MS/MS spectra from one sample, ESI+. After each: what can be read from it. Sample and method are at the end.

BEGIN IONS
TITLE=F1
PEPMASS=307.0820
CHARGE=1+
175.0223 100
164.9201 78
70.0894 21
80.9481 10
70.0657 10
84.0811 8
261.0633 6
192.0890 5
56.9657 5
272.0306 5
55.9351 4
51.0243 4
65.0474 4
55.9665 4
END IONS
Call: By mass alone: 84.0811 C5H10N+, 70.0657 C4H8N+. No confident formula. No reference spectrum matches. Retention time: 0.6 min.

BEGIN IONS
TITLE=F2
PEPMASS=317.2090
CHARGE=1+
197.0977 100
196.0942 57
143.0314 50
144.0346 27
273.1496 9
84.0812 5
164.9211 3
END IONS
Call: Best ion formula, uncertain: C15H29N2O5+. This scan alone may not settle the call. Some main peaks are unassigned, so the spectrum may be mixed. Retention time: 0.6 min.

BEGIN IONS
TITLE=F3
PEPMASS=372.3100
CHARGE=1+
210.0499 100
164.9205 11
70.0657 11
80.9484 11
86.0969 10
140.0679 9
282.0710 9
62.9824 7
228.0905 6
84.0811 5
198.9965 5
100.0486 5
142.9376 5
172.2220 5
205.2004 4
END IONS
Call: Best ion formula, uncertain: C21H42NO4+. This scan alone may not settle the call. Some main peaks are unassigned, so the spectrum may be mixed. Retention time: 0.6 min.

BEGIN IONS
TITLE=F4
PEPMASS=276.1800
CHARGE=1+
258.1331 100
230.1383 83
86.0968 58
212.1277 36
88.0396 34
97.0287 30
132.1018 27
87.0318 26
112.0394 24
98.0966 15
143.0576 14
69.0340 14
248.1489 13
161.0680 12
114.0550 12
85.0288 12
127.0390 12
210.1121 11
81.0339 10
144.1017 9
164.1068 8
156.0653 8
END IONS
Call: Reads as inorganic or metal-containing ion. This scan alone may not settle the call. Retention time: 0.6 min.

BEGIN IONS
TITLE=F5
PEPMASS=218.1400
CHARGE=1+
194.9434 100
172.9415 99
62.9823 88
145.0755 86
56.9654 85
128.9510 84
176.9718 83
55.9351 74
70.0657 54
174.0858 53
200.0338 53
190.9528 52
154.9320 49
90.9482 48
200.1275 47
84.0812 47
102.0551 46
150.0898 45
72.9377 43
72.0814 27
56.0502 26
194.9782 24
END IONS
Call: Best ion formula, uncertain: C10H20NO4+. Some main peaks are unassigned, so the spectrum may be mixed. Retention time: 0.6 min.

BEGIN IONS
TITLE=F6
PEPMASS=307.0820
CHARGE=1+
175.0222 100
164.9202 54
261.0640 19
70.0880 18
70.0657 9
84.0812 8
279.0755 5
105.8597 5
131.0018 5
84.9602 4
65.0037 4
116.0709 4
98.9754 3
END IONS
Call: Best ion formula, uncertain: C15H15O7+. The call may need more than this one scan. Retention time: 0.6 min.

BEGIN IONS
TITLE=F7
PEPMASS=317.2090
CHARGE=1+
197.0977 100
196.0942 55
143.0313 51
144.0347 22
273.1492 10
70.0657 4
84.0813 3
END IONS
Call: Best ion formula, uncertain: C15H29N2O5+. This scan alone may not settle the call. Some main peaks are unassigned, so the spectrum may be mixed. Retention time: 0.6 min.

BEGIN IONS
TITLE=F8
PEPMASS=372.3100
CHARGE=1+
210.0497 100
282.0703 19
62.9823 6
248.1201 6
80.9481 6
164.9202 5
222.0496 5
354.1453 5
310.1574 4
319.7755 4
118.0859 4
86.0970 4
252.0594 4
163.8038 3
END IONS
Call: Best ion formula, uncertain: C21H42NO4+. This scan alone may not settle the call. Some main peaks are unassigned, so the spectrum may be mixed. Retention time: 0.6 min.

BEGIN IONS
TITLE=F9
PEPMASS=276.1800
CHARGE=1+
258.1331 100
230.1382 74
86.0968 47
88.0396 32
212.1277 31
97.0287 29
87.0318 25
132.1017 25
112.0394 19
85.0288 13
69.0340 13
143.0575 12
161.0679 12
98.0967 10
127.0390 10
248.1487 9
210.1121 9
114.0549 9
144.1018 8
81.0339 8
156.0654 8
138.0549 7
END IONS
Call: Reads as inorganic or metal-containing ion. This scan alone may not settle the call. Retention time: 0.6 min.

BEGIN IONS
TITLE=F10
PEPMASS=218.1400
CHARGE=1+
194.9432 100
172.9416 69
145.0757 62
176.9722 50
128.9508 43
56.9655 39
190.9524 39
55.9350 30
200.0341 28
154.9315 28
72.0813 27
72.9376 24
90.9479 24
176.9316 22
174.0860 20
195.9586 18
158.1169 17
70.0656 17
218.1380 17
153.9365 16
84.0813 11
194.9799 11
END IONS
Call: Best ion formula, uncertain: C10H20NO4+. Some main peaks are unassigned, so the spectrum may be mixed. Retention time: 0.6 min.

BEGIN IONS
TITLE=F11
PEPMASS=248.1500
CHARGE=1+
230.1382 100 C11H20NO4+
72.0813 47 C4H10N+
86.0968 47 C5H12N+
84.0447 33 C4H6NO+
118.0862 25 C5H12NO2+
119.0897 22
73.0846 21
231.0761 17
157.0762 17
98.0965 17 C6H12N+
224.9271 15
185.1000 15
85.0482 15
144.9974 13
248.1492 12 C11H22NO5+ precursor
130.0651 12 C9H8N+
231.1056 11
175.0868 10
109.0763 5
196.9322 5
85.0287 5 C4H5O2+
130.9811 5
END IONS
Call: Best ion formula, uncertain: C11H22NO5+. This scan alone may not settle the call. Retention time: 0.6 min.

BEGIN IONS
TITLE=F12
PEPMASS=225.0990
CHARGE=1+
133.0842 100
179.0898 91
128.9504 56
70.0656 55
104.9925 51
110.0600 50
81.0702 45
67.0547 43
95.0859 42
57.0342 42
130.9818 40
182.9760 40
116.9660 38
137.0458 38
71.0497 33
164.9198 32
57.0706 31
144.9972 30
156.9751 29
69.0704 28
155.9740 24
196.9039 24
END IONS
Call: Reads as inorganic or metal-containing ion. This scan alone may not settle the call. Retention time: 0.6 min.

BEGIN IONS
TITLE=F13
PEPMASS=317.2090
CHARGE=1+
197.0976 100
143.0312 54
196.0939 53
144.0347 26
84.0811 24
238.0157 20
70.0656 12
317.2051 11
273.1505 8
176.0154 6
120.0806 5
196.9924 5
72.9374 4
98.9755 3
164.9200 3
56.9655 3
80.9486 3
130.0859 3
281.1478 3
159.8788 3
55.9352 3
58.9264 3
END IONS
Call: Best ion formula, uncertain: C15H29N2O5+. This scan alone may not settle the call. Some main peaks are unassigned, so the spectrum may be mixed. Retention time: 0.6 min.

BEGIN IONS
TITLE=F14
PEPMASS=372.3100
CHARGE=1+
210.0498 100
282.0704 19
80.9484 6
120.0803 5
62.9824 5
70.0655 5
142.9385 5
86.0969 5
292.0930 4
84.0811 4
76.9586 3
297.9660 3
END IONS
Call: Best ion formula, uncertain: C21H42NO4+. This scan alone may not settle the call. Some main peaks are unassigned, so the spectrum may be mixed. Retention time: 0.6 min.

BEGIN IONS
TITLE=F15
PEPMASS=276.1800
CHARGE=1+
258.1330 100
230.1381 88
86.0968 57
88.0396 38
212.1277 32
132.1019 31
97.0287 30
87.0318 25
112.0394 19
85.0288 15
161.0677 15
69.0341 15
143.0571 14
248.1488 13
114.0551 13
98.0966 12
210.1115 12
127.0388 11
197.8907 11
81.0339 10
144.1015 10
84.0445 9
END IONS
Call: Reads as inorganic or metal-containing ion. This scan alone may not settle the call. Retention time: 0.6 min.

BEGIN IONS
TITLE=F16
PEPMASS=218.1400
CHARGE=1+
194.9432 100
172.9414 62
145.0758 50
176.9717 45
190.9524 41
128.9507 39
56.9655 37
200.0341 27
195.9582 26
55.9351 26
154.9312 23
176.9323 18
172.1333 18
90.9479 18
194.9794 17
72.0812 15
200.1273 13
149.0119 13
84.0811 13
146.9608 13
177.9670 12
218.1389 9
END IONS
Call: Best ion formula, uncertain: C10H20NO4+. Some main peaks are unassigned, so the spectrum may be mixed. Retention time: 0.6 min.

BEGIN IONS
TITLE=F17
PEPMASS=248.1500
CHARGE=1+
72.0812 100 C4H10N+
230.1380 79 C11H20NO4+
73.0845 50
84.0447 49 C4H6NO+
224.9261 42
119.0898 40
118.0863 37 C5H12NO2+
85.0481 34
86.0969 29 C5H12N+
144.9972 23
231.0756 22
185.1001 18
142.1227 18 C8H16NO+
168.0133 17
248.1495 17 C11H22NO5+ precursor
130.0650 16 C9H8N+
231.1048 10
175.0860 9
126.9720 9
157.0752 9
72.9375 8
90.9480 8
END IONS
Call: Best ion formula, uncertain: C11H22NO5+. This scan alone may not settle the call. Retention time: 0.6 min.

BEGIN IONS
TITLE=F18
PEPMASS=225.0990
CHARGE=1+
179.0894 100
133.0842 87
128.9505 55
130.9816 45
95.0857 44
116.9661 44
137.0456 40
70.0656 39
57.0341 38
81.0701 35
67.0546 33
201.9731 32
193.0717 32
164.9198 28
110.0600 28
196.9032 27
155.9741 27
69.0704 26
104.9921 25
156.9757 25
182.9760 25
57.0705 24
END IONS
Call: Reads as inorganic or metal-containing ion. This scan alone may not settle the call. Retention time: 0.7 min.

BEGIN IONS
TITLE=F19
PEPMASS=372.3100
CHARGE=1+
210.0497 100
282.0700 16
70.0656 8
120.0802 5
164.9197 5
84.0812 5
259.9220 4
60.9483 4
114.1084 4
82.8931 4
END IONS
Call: Best ion formula, uncertain: C21H42NO4+. This scan alone may not settle the call. Some main peaks are unassigned, so the spectrum may be mixed. Retention time: 0.7 min.

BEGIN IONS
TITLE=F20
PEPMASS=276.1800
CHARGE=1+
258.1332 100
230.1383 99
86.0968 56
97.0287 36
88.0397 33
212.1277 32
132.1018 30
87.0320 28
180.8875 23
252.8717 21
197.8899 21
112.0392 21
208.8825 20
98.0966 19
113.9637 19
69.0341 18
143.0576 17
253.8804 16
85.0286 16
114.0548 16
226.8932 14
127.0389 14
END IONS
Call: Reads as inorganic or metal-containing ion. This scan alone may not settle the call. Retention time: 0.7 min.

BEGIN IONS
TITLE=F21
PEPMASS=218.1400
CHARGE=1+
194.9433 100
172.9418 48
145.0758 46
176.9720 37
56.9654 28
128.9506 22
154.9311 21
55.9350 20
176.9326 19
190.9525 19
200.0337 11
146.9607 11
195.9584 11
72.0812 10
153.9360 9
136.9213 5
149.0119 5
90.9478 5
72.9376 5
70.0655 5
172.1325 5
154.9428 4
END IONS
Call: Best ion formula, uncertain: C10H20NO4+. Some main peaks are unassigned, so the spectrum may be mixed. Retention time: 0.7 min.

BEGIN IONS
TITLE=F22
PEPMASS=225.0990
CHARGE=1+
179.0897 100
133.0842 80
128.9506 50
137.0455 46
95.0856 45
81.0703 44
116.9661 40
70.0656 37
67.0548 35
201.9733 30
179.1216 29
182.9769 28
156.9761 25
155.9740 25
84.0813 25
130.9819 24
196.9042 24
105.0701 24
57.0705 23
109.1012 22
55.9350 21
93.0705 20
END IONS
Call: Reads as inorganic or metal-containing ion. This scan alone may not settle the call. Retention time: 0.7 min.

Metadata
Organism: Papio
Instrument: Q Exactive
Preparation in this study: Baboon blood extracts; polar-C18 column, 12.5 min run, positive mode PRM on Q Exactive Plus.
Material: blood
Method: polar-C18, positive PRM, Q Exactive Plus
Title: Massive UTEP BB Pos PRM 04192019
Accession: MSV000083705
